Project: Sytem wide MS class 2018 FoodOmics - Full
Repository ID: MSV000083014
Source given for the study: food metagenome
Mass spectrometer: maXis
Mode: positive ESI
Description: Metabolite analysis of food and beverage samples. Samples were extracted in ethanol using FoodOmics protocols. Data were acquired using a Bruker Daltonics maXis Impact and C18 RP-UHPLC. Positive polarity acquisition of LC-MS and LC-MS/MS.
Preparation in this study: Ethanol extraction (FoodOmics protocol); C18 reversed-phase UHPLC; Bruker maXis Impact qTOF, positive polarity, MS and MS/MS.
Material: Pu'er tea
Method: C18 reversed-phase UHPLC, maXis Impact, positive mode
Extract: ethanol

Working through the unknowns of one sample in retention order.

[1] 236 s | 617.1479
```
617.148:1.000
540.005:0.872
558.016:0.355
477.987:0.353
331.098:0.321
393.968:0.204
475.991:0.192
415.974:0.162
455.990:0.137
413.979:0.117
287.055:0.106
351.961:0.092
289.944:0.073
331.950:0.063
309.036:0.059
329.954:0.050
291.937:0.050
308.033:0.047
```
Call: The ion is C27H30NaO15+. Some main peaks are unassigned, so the spectrum may be mixed.

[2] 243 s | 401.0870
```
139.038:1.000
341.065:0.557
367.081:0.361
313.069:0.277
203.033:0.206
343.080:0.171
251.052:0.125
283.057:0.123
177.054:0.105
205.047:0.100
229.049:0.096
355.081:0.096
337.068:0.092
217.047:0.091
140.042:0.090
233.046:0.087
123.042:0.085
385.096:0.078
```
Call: Mass differences fit C2H4O2 to 341.065. Likely formula C20H16O9 ([M+H]+, ion C20H17O9+).
Structure candidates for C20H16O9 [M+H]+, most likely first: Theaflagallin, O=c1cc(C2Oc3cc(O)cc(O)c3CC2O)cc2cc(O)c(O)c(O)c2c1O: 0.47; O=c1ccc2c(C3Oc4cc(O)cc(O)c4CC3O)cc(O)c(O)c2c(O)c1O: 0.19; other: 0.34

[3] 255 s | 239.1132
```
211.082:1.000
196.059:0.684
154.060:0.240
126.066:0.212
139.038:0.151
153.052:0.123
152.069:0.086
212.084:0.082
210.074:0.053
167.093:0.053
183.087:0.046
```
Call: Mass differences fit C2H4 to 211.082. Tentatively 8-Ethoxycaffeine, CCOc1nc2c(c(=O)n(C)c(=O)n2C)n1C (C10H14N4O3, [M+H]+). Likely class: Imidazopyrimidines.
Structure candidates for C10H14N4O3 [M+H]+, most likely first: 8-Ethoxycaffeine, CCOc1nc2c(c(=O)n(C)c(=O)n2C)n1C: 0.69; other: 0.31

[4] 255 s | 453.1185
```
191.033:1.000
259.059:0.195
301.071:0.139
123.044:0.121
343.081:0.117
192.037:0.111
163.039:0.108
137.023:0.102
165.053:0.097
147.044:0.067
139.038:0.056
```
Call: Tentatively Cinchonain-Ib, O=C1CC(c2ccc(O)c(O)c2)c2c(cc(O)c3c2OC(c2ccc(O)c(O)c2)C(O)C3)O1 (C24H20O9, [M+H]+). Likely class: Flavonoids.
Structure candidates for C24H20O9 [M+H]+, most likely first: Cinchonain-Ib, O=C1CC(c2ccc(O)c(O)c2)c2c(cc(O)c3c2OC(c2ccc(O)c(O)c2)C(O)C3)O1: 0.66; cinchonain Id, O=C1CC(c2ccc(O)c(O)c2)c2c(O)cc3c(c2O1)CC(O)C(c1ccc(O)c(O)c1)O3: 0.05; O=C1CC(c2ccc(O)c(O)c2)c2c(cc3c(c2O)CC(O)C(c2ccc(O)c(O)c2)O3)O1: 0.04; other: 0.25

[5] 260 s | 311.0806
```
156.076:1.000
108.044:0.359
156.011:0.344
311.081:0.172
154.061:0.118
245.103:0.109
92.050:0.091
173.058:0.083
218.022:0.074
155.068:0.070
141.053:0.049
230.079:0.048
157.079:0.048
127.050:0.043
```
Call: Likely Sulfadimethoxine, COc1cc(NS(=O)(=O)c2ccc(N)cc2)nc(OC)n1 (C12H14N4O4S, [M+H]+). Likely class: Benzene and substituted derivatives.
Structure candidates for C12H14N4O4S [M+H]+, most likely first: Sulfadimethoxine, COc1cc(NS(=O)(=O)c2ccc(N)cc2)nc(OC)n1: 0.79; sulphamoprine, COc1cc(OC)nc(NS(=O)(=O)c2ccc(N)cc2)n1: 0.09; Sulfadoxine, COc1ncnc(NS(=O)(=O)c2ccc(N)cc2)c1OC: 0.05; other: 0.07

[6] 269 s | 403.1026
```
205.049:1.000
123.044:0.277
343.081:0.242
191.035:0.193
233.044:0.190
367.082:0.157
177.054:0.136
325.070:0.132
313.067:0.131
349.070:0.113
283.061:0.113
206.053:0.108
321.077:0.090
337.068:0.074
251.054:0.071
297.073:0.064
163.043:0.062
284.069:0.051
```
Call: Mass differences fit 2 H2O to 367.082, 3 H2O to 349.070, C2H4O2 to 343.081. Tentative formulas, best first: C21H23O4S2+ (score 0.23, explains 96%).

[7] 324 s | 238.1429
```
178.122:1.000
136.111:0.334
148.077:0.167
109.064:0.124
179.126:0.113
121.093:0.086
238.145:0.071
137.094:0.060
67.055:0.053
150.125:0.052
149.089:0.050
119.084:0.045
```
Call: Mass differences fit C2H4O2 to 178.122. Likely formula C13H19NO3 ([M+H]+, ion C13H20NO3+).

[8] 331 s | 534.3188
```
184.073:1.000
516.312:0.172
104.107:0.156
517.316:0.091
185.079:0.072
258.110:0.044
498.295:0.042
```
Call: Tentatively the lipid LPC 18:3;O (C26H48NO8P, [M+H]+).

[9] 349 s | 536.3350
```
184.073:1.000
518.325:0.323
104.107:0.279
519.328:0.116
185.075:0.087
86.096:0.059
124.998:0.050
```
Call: Mass differences fit H2O to 518.325. Likely formula C26H50NO8P ([M+H]+, ion C26H51NO8P+). Likely class: Glycerophospholipids.

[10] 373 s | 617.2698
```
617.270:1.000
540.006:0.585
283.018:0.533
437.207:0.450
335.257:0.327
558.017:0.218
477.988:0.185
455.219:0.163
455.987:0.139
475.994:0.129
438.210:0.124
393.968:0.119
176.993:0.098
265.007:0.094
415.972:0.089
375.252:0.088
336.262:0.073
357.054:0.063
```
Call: Mass differences fit C6H10O5 to 455.219, C6H12O6 to 437.207. The ion is C27H47NaO12P+. Likely class: Glycerophospholipids.

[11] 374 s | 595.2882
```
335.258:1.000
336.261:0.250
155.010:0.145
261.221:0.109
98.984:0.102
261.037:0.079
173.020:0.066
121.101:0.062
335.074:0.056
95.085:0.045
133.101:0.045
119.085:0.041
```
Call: Likely the lipid LPI 18:3 (C27H47O12P, [M+H]+).

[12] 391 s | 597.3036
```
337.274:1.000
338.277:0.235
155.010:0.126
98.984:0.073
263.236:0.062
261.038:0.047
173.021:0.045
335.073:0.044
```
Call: Tentatively the lipid LPI 18:2 (C27H49O12P, [M+H]+).

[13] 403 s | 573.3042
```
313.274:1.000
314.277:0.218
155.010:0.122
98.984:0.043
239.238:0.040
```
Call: Likely the lipid LPI 16:0 (C25H49O12P, [M+H]+).

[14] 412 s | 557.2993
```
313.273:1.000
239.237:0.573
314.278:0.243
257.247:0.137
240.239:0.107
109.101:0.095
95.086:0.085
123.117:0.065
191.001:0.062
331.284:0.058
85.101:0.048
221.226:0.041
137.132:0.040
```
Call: Tentatively the lipid SQMG 16:0 (C25H48O11S, [M+H]+).

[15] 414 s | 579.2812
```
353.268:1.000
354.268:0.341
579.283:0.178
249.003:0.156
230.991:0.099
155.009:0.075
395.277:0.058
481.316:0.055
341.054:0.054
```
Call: Likely the lipid SQMG 16:0 (C25H48O11S, [M+Na]+).

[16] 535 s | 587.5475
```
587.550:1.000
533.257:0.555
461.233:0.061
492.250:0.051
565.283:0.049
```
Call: The ion is C36H72N2NaO2+. Another ion of the same compound would help confirm this.

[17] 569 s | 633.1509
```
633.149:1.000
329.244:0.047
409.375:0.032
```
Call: Reads as siloxane background ion. A better scan would help confirm this.

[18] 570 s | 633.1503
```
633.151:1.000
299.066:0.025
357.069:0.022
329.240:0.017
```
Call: Reads as siloxane background ion. A better scan would help confirm this.

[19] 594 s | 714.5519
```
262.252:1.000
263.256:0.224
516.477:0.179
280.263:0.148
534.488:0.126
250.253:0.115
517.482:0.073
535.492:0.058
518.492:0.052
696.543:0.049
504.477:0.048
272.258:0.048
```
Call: Mass differences fit C6H12O6 to 534.488. Tentatively the lipid HexCer 34:2;O3 (C40H75NO9, [M+H]+).

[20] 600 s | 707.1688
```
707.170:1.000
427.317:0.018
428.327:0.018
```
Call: Reads as siloxane background ion. A better scan would help confirm this.

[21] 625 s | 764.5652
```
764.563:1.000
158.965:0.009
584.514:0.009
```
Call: The ion is C42H79NNaO9+. Another ion of the same compound would help confirm this.

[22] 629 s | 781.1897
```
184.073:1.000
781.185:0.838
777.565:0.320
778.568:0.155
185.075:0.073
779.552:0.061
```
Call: Reads as siloxane background ion. A better scan would help confirm this.

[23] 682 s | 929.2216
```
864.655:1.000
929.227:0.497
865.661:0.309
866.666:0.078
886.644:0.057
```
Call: Reads as siloxane background ion. A better scan would help confirm this.

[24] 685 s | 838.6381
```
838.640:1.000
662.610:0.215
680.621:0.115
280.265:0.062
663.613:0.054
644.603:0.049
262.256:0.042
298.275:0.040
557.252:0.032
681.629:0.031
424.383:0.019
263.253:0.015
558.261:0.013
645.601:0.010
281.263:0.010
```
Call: Tentatively the lipid HexCer 40:1;O4 (C46H89NO10, [M+Na]+). Another ion of the same compound would help confirm this.

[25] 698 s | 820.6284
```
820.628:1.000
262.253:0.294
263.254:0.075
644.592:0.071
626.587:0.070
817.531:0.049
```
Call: Mass differences fit C6H8O6 to 644.592. Best ion formula, uncertain: C48H86NO9+.
